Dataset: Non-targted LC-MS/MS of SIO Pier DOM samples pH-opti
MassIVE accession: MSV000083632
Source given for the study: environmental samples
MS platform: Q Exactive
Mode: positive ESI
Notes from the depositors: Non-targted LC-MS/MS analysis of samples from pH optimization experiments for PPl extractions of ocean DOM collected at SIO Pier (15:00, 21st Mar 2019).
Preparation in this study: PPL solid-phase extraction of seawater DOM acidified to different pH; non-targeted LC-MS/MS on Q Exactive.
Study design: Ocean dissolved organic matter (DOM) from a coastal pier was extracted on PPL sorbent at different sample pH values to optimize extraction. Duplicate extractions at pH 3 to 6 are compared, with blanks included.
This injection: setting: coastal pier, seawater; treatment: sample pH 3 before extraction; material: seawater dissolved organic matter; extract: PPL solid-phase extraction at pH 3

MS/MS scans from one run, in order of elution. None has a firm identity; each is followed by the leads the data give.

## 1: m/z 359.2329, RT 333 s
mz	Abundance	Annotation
359.2336	993	precursor
256.2268	999
251.1402	46
238.2163	68	C15H28NO+
233.1301	49
225.9942	52
205.1337	592	C12H17N2O+
196.1332	88	C11H18NO2+
188.1057	42
178.1226	67	C11H16NO+
176.1068	117	C11H14NO+
164.1068	176	C10H14NO+
161.0960	194	C11H13O+
160.1118	52	C11H14N+
149.0960	230	C10H13O+
147.0753	60	C5H11N2O3+
146.0961	84	C10H12N+
146.0721	54
143.0854	43	C11H11+
137.0961	46	C9H13O+
135.0802	162	C9H11O+
133.1011	178	C10H13+
125.0708	56	C6H9N2O+
122.0963	134	C8H12N+
121.1011	85	C9H13+
119.0854	60	C9H11+
109.1013	53	C8H13+
109.0644	43	C7H9O+
107.0854	146	C8H11+
107.0488	40	C7H7O+
105.0698	71	C8H9+
97.0394	41	C4H5N2O+
95.0855	47	C7H11+
93.0698	67	C7H9+
91.0541	52	C7H7+
85.0397	75	C3H5N2O+
ID: Ion C21H31N2O3+, likely [M+H]+ of C21H30N2O3; structure open. Confidence 0.80.

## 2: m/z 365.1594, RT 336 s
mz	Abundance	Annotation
365.1593	560	precursor
347.2325	999
347.1865	169
347.1487	545	C19H23O6+
329.1746	218
329.1376	379	C19H21O5+
319.1538	265	C18H23O5+
311.1270	159	C19H19O4+
305.1390	131	C17H21O5+
301.1793	130
301.1430	457	C18H21O4+
287.1280	156	C17H19O4+
285.1483	103	C18H21O3+
283.1685	142
283.1327	291	C18H19O3+
273.1480	187	C17H21O3+
259.1327	202	C16H19O3+
257.1536	119	C17H21O2+
255.1376	263	C17H19O2+
241.1221	171	C16H17O2+
229.1221	112	C15H17O2+
227.1429	127	C16H19O+
227.1074	116	C15H15O2+
215.1063	118	C14H15O2+
213.1270	186	C15H17O+
199.1118	130	C14H15O+
173.0957	123	C12H13O+
171.1164	130	C13H15+
159.1167	111	C12H15+
157.1011	154	C12H13+
135.0800	126	C9H11O+
119.0854	143	C9H11+
109.0647	111	C7H9O+
107.0853	124	C8H11+
95.0491	124	C6H7O+
93.0698	109	C7H9+
ID: Ion C19H25O7+, likely [M+H]+ of C19H24O7; structure open. Confidence 0.87.

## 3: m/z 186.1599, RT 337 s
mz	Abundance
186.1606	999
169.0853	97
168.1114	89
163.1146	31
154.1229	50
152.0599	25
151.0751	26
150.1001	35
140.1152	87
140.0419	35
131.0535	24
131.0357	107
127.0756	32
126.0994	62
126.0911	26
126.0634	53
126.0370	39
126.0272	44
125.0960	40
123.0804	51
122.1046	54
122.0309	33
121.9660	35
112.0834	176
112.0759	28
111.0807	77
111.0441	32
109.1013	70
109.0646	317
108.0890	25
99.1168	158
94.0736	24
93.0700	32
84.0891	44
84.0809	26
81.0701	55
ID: Small ions: 154.1229 C9H16NO+, 126.0911 C7H12NO+, 125.0960 C8H13O+, 112.0759 C6H10NO+, 111.0807 C7H11O+, 109.1013 C8H13+, 99.1168 C7H15+, 84.0809 C5H10N+, 81.0701 C6H9+.

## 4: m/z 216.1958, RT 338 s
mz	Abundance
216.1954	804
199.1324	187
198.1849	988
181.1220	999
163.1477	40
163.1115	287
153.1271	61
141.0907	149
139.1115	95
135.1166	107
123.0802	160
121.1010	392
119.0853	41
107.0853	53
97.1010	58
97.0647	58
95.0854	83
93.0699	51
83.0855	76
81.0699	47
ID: Ion C12H26NO2+, likely [M+H]+ of C12H25NO2; structure open.

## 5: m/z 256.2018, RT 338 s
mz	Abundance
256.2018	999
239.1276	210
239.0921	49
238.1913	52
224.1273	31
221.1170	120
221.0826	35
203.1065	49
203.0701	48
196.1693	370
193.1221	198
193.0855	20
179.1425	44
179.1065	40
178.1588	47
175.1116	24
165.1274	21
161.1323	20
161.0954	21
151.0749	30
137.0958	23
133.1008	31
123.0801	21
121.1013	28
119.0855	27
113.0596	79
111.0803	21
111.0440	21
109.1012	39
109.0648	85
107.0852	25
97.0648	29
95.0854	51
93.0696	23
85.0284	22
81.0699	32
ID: Mass differences fit H2O to 238.1913. Small ions: 165.1274 C11H17O+, 161.1323 C12H17+, 137.0958 C9H13O+, 133.1008 C10H13+, 123.0801 C8H11O+, 121.1013 C9H13+, 119.0855 C9H11+, 113.0596 C6H9O2+, 111.0803 C7H11O+, 111.0440 C6H7O2+, 109.1012 C8H13+, 109.0648 C7H9O+, 107.0852 C8H11+, 97.0648 C6H9O+, 95.0854 C7H11+, 93.0696 C7H9+, 85.0284 C4H5O2+, 81.0699 C6H9+.

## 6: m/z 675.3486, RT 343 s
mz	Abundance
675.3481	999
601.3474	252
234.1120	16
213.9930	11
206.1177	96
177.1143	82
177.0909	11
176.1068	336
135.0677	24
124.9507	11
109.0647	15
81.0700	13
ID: Mass differences fit C2H2O3 to 601.3474. Formula candidates: C35H51N2O11+, score 0.27.

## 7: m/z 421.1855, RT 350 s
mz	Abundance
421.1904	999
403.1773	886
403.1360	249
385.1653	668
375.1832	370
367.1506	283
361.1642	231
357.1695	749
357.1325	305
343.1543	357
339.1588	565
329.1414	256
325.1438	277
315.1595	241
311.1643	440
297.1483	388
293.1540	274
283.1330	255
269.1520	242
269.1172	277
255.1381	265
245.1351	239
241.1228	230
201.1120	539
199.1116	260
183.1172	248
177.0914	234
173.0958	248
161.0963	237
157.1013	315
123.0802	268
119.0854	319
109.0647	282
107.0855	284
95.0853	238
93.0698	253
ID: Mass differences fit 2 H2O to 385.1653, C2H4O2 to 361.1642, CH2O2 + H2O to 357.1695, C6H12O6 to 241.1228. Small ions: 157.1013 C12H13+, 123.0802 C8H11O+, 119.0854 C9H11+, 109.0647 C7H9O+, 107.0855 C8H11+, 95.0853 C7H11+, 93.0698 C7H9+.

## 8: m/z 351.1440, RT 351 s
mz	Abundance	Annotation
351.1428	999	precursor
333.1697	809
333.1328	745	C18H21O6+
315.1591	720
315.1220	468	C18H19O5+
305.1746	260
305.1382	672	C17H21O5+
297.1483	294
287.1641	757
287.1283	675	C17H19O4+
273.1485	314	C17H21O3+
273.1122	330	C16H17O4+
271.1692	334
269.1535	497
259.1330	602	C16H19O3+
245.1542	323	C16H21O2+
245.1176	332	C15H17O3+
243.1375	309	C16H19O2+
241.1581	320
241.1221	479	C16H17O2+
231.1383	314	C15H19O2+
227.1425	306	C16H19O+
227.1065	294	C15H15O2+
217.1223	267	C14H17O2+
213.1277	314	C15H17O+
203.1066	261	C13H15O2+
199.1115	338	C14H15O+
187.1118	306	C13H15O+
185.1325	316	C14H17+
185.0964	280	C13H13O+
173.0961	274	C12H13O+
171.1168	298	C13H15+
159.1171	277	C12H15+
157.1010	309	C12H13+
145.1011	282	C11H13+
119.0854	261	C9H11+
ID: Ion C18H23O7+, likely [M+H]+ of C18H22O7; structure open. Confidence 0.86.
